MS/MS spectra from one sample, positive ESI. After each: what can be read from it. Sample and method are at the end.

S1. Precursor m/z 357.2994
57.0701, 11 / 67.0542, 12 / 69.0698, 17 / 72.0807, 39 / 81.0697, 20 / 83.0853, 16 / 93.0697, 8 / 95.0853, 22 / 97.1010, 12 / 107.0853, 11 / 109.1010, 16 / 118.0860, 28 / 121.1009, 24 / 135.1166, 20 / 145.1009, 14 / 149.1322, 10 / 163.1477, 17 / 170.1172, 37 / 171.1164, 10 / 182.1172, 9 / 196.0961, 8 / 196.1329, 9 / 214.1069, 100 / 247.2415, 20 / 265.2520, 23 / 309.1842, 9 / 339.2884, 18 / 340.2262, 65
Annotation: Composition C21H41O4+; not identified further. Eluted at 492 s.
Peak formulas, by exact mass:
339.2884: C21H39O3+
265.2520: C18H33O+
247.2415: C18H31+
171.1164: C13H15+
163.1477: C12H19+
149.1322: C11H17+
145.1009: C11H13+
135.1166: C10H15+
109.1010: C8H13+
107.0853: C8H11+
97.1010: C7H13+
95.0853: C7H11+
93.0697: C7H9+
83.0853: C6H11+
81.0697: C6H9+
69.0698: C5H9+
67.0542: C5H7+
57.0701: C4H9+

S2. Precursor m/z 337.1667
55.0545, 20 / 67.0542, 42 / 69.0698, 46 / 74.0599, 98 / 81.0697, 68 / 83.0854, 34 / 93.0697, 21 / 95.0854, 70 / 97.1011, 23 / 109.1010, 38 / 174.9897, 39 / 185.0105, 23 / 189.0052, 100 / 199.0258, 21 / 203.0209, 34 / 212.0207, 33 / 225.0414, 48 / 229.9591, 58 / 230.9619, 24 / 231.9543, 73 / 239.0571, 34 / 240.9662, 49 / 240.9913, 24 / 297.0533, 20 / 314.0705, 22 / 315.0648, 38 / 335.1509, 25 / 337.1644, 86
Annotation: Probably not a sample metabolite as such: nickel adduct ion, NiC18H31O2+. This scan alone may not settle the call. Eluted at 492 s.

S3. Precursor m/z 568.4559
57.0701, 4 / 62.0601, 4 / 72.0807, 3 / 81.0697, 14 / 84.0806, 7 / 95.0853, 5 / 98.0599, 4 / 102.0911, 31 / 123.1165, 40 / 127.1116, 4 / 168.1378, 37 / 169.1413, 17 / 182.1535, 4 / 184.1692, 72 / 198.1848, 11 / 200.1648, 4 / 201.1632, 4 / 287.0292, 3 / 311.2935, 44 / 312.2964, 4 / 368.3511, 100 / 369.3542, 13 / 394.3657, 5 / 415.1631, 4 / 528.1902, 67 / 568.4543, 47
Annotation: Tentative composition C33H62NO6+. Eluted at 495 s.
Peak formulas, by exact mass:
568.4543: precursor
394.3657: C25H48NO2+
368.3511: C23H46NO2+
311.2935: C20H39O2+
198.1848: C12H24NO+
184.1692: C11H22NO+
182.1535: C11H20NO+
168.1378: C10H18NO+
123.1165: C9H15+
102.0911: C5H12NO+
98.0599: C5H8NO+
95.0853: C7H11+
84.0806: C5H10N+
81.0697: C6H9+
62.0601: C2H8NO+

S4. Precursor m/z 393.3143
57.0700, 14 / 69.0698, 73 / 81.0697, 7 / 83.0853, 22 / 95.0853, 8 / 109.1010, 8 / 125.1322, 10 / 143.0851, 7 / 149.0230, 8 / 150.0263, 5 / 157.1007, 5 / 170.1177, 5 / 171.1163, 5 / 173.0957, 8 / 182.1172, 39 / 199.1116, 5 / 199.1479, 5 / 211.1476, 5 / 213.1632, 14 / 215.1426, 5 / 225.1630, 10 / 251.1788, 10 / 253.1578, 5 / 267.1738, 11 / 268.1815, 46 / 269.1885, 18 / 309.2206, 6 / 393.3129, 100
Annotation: [M+H]+ of C28H40O; best candidate, uncertain: Ergosta-4,6,8(14),22-tetraen-3-one, CC(C)C(C)C=CC(C)C1CCC2=C3C=CC4=CC(=O)CCC4(C)C3CCC21C. Eluted at 496 s.
Structure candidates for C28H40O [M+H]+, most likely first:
Ergosta-4,6,8(14),22-tetraen-3-one, CC(C)C(C)C=CC(C)C1CCC2=C3C=CC4=CC(=O)CCC4(C)C3CCC21C: 64%
something else: 36%
Peak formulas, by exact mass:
393.3129: precursor
309.2206: C22H29O+
269.1885: C19H25O+
268.1815: C19H24O+•
267.1738: C19H23O+
253.1578: C18H21O+
251.1788: C19H23+
225.1630: C17H21+
215.1426: C15H19O+
213.1632: C16H21+
211.1476: C16H19+
199.1479: C15H19+
199.1116: C14H15O+
173.0957: C12H13O+
171.1163: C13H15+
157.1007: C12H13+
143.0851: C11H11+
125.1322: C9H17+
109.1010: C8H13+
95.0853: C7H11+
83.0853: C6H11+
81.0697: C6H9+
69.0698: C5H9+
57.0700: C4H9+

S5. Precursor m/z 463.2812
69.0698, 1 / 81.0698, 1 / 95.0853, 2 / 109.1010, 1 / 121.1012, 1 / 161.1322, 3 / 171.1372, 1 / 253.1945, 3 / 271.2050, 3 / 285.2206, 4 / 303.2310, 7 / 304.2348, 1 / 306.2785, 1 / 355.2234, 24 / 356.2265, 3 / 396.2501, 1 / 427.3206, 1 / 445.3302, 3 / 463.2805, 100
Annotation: Likely formula C28H40O4 ([M+Na]+, ion C28H40NaO4+). Eluted at 493 s.
Structure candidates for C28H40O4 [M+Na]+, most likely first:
Jiangxienone, CC(C)C(C)C=CC(C)C1CCC2C(=CC(=O)OC3(C)CCC=CC3=O)C(=O)CCC21C: 43%
something else: 57%
Peak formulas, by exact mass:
463.2805: precursor
355.2234: C21H32NaO3+
303.2310: C20H31O2+
285.2206: C20H29O+
271.2050: C19H27O+
253.1945: C19H25+
161.1322: C12H17+
109.1010: C8H13+
95.0853: C7H11+

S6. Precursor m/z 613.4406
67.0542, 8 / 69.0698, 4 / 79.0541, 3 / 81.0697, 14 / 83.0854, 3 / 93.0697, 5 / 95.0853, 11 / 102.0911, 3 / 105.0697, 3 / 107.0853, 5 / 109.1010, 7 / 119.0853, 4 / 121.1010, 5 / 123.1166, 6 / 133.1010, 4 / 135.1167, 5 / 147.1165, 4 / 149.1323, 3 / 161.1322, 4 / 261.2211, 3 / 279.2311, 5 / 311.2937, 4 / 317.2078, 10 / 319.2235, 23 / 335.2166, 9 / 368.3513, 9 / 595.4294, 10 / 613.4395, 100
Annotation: Tentative composition C36H62NaO6+. Another ion of the same compound would help confirm this. Eluted at 493 s.
Peak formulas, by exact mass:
613.4395: precursor
319.2235: C18H32NaO3+
317.2078: C18H30NaO3+
311.2937: C20H39O2+
279.2311: C18H31O2+
261.2211: C18H29O+
161.1322: C12H17+
149.1323: C11H17+
147.1165: C11H15+
135.1167: C10H15+
133.1010: C10H13+
123.1166: C9H15+
119.0853: C9H11+
109.1010: C8H13+
107.0853: C8H11+
105.0697: C8H9+
95.0853: C7H11+
93.0697: C7H9+
83.0854: C6H11+
81.0697: C6H9+
79.0541: C6H7+
69.0698: C5H9+
67.0542: C5H7+

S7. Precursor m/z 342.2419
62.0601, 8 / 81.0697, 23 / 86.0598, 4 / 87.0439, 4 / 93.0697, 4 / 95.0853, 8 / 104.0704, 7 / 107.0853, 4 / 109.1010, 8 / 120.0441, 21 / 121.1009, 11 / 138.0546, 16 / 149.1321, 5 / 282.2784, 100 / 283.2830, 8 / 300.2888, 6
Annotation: Composition C22H32NO2+; not identified further. Some main peaks are unassigned, so the spectrum may be mixed. Eluted at 496 s.

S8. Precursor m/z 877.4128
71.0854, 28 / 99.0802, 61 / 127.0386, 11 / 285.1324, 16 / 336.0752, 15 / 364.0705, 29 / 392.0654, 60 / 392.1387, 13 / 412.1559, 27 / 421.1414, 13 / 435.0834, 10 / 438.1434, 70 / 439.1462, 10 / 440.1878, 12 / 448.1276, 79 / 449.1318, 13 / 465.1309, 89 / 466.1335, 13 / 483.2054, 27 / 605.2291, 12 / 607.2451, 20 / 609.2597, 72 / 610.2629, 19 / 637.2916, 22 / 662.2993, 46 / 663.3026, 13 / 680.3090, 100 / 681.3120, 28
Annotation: Low-mass fragments fit 127.0386 C6H7O3+, 99.0802 C6H11O+, 71.0854 C5H11+. No formula scored well. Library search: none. Eluted at 497 s.

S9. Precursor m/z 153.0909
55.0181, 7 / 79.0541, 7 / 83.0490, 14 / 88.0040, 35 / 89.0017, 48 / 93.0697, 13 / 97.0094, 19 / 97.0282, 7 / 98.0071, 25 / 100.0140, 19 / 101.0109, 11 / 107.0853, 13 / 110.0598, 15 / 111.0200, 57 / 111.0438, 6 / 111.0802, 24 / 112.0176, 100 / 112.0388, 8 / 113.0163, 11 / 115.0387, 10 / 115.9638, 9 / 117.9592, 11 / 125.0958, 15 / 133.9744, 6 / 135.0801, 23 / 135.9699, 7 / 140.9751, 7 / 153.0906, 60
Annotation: Tentative composition C9H13O2+. This scan alone may not settle the call. Some main peaks are unassigned, so the spectrum may be mixed. Eluted at 501 s.

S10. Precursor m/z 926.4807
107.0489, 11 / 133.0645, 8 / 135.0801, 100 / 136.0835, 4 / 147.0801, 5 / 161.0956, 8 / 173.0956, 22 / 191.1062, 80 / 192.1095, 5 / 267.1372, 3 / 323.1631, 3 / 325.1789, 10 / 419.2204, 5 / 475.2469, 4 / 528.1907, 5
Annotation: [M+NH4]+ of C57H64O10; best candidate, uncertain: CC(C)(c1ccc(OCC(O)COc2ccc(C(C)(C)c3ccc(OCC4CO4)cc3)cc2)cc1)c1ccc(OCC(O)COc2ccc(C(C)(C)c3ccc(OCC4CO4)cc3)cc2)cc1. Eluted at 501 s.
Structure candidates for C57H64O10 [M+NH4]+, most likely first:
CC(C)(c1ccc(OCC(O)COc2ccc(C(C)(C)c3ccc(OCC4CO4)cc3)cc2)cc1)c1ccc(OCC(O)COc2ccc(C(C)(C)c3ccc(OCC4CO4)cc3)cc2)cc1: 65%
something else: 35%
Peak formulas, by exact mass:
475.2469: C30H35O5+
419.2204: C27H31O4+
325.1789: C21H25O3+
191.1062: C12H15O2+
173.0956: C12H13O+
161.0956: C11H13O+
147.0801: C10H11O+
135.0801: C9H11O+
133.0645: C9H9O+
107.0489: C7H7O+

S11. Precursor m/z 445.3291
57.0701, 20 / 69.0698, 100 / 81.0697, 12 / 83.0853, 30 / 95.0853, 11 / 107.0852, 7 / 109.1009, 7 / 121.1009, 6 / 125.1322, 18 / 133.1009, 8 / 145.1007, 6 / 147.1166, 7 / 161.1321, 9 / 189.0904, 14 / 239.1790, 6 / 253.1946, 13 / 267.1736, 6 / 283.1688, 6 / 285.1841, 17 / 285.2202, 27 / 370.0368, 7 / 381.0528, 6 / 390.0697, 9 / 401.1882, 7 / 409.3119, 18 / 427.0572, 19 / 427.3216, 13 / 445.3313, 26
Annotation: Likely formula C28H44O4 ([M+H]+, ion C28H45O4+). Eluted at 490 s.
Structure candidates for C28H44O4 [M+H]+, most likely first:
3beta,5alpha,9alpha-trihydroxyergosta-7,22-dien-6-one, CC(C)C(C)C=CC(C)C1CCC2C3=CC(=O)C4(O)CC(O)CCC4(C)C3(O)CCC21C: 32%
CC(C)C(C)C=CC(C)C1CCC2C1(C)CCC1C23OOC2(C=C3O)CC(O)CCC12C: 7%
5,9-Epidioxy-3-hydroxyergost-7-en-6-one, CC(C)C(C)CCC(C)C1CCC2C3=CC(=O)C45CC(O)CCC4(C)C3(CCC21C)OO5: 4%
CC(C)C(C)C=CC(C)C1CCC2C1(C)CCC1C23OOC2(CC(O)CCC12C)C1OC13: 3%
something else: 54%
Peak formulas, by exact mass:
445.3313: precursor
285.2202: C20H29O+
285.1841: C19H25O2+
253.1946: C19H25+
239.1790: C18H23+
189.0904: C12H13O2+
161.1321: C12H17+
147.1166: C11H15+
145.1007: C11H13+
133.1009: C10H13+
125.1322: C9H17+
109.1009: C8H13+
107.0852: C8H11+
95.0853: C7H11+
83.0853: C6H11+
81.0697: C6H9+
69.0698: C5H9+
57.0701: C4H9+

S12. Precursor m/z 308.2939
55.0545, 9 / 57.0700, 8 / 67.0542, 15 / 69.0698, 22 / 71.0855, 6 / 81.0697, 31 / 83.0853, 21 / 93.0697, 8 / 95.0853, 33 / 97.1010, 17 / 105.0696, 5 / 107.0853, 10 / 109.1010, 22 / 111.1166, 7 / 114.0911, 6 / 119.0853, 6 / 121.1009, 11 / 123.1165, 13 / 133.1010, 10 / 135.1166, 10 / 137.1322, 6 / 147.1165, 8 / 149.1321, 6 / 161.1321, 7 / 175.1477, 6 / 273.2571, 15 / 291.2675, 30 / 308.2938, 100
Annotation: A weak lead: FA 20:2 amide, C20H37NO, [M+H]+. Eluted at 489 s.
Peak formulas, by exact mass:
308.2938: precursor
291.2675: C20H35O+
273.2571: C20H33+
161.1321: C12H17+
149.1321: C11H17+
147.1165: C11H15+
137.1322: C10H17+
135.1166: C10H15+
133.1010: C10H13+
123.1165: C9H15+
119.0853: C9H11+
114.0911: C6H12NO+
111.1166: C8H15+
109.1010: C8H13+
107.0853: C8H11+
105.0696: C8H9+
97.1010: C7H13+
95.0853: C7H11+
93.0697: C7H9+
83.0853: C6H11+
81.0697: C6H9+
71.0855: C5H11+
69.0698: C5H9+
67.0542: C5H7+
57.0700: C4H9+
55.0545: C4H7+

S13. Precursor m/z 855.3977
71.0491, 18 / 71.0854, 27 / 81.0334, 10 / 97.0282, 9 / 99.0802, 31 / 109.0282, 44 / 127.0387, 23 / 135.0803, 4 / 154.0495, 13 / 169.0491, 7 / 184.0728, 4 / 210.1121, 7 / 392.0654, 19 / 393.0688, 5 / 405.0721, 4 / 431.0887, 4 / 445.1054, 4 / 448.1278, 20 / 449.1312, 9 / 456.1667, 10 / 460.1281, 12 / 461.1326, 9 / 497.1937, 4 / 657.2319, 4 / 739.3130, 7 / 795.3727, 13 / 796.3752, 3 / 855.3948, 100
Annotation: Low-mass fragments fit 169.0491 C8H9O4+, 154.0495 C7H8NO3+, 135.0803 C9H11O+, 127.0387 C6H7O3+, 109.0282 C6H5O2+, 99.0802 C6H11O+, 97.0282 C5H5O2+, 81.0334 C5H5O+, 71.0854 C5H11+, 71.0491 C4H7O+. No formula scored well. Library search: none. Eluted at 493 s.

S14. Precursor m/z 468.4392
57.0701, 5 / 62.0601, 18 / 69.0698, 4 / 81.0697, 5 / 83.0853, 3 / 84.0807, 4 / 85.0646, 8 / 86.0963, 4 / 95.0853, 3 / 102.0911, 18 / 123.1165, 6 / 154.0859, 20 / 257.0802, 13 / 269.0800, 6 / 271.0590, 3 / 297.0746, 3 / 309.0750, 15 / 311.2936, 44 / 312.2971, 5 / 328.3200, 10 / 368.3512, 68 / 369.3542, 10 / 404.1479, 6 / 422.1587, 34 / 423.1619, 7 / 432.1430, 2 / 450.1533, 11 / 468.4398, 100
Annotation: Likely formula C29H57NO3 ([M+H]+, ion C29H58NO3+). Eluted at 491 s.
Structure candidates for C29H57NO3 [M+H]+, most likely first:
CCCCCCCCCCCCCCCCCC(=O)OCCN1C(C)(C)CC(O)CC1(C)C: 49%
something else: 51%
Peak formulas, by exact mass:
468.4398: precursor
368.3512: C23H46NO2+
328.3200: C20H42NO2+
311.2936: C20H39O2+
154.0859: C8H12NO2+
123.1165: C9H15+
102.0911: C5H12NO+
95.0853: C7H11+
86.0963: C5H12N+
85.0646: C5H9O+
84.0807: C5H10N+
83.0853: C6H11+
81.0697: C6H9+
69.0698: C5H9+
62.0601: C2H8NO+
57.0701: C4H9+

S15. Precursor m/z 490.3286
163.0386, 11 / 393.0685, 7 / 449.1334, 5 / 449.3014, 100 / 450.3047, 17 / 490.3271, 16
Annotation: Formula candidates: C25H49NO6P+, score 0.19. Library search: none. Eluted at 496 s.

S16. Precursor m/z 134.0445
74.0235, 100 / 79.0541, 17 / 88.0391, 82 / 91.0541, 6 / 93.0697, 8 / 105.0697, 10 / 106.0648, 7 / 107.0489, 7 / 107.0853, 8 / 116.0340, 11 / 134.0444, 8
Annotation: [M+H]+ of C4H7NO4; best candidate, uncertain: Aspartic acid, NC(CC(=O)O)C(=O)O. Eluted at 491 s.
Structure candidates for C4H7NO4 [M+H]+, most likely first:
Aspartic acid, NC(CC(=O)O)C(=O)O: 56%
2-acetyloxy-2-aminoacetic acid, CC(=O)OC(N)C(=O)O: 3%
something else: 41%
Peak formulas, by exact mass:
134.0444: precursor
116.0340: C4H6NO3+
88.0391: C3H6NO2+
74.0235: C2H4NO2+

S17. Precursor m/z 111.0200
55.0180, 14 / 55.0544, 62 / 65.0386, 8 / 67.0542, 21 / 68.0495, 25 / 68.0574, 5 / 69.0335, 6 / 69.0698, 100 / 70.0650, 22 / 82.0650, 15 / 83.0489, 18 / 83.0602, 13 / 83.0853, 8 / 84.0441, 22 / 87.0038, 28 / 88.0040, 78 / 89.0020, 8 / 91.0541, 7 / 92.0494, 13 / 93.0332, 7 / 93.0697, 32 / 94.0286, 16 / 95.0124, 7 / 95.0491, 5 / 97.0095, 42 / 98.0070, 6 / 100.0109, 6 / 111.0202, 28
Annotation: Low-mass fragments fit 55.0180 C3H3O+. No formula scored well. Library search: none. Eluted at 492 s.

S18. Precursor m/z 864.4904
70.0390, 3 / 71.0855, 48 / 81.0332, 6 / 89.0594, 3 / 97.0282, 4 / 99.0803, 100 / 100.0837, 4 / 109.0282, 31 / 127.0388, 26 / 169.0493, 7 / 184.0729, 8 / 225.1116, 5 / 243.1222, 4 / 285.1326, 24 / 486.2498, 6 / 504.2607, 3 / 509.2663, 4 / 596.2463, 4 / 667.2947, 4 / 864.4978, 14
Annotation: Low-mass fragments fit 169.0493 C8H9O4+, 127.0388 C6H7O3+, 109.0282 C6H5O2+, 99.0803 C6H11O+, 81.0332 C5H5O+, 71.0855 C5H11+. No formula scored well. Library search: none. Eluted at 495 s.

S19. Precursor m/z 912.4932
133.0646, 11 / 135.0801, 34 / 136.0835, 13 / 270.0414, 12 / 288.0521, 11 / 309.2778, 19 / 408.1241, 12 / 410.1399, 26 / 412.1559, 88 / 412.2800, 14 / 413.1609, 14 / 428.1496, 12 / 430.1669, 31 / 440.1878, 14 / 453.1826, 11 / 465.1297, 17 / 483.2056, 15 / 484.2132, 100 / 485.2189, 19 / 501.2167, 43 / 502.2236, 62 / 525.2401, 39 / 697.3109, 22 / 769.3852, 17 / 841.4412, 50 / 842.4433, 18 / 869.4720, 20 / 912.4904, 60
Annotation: Low-mass fragments fit 135.0801 C9H11O+. No formula scored well. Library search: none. Eluted at 501 s.

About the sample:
Species: Alternaria
Acquired on: Q Exactive
Method: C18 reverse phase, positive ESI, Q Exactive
Material: fungal culture extract
Extract: ethyl acetate
Time: 3 weeks
Study: Chemical and Genetic Fungal Diversity
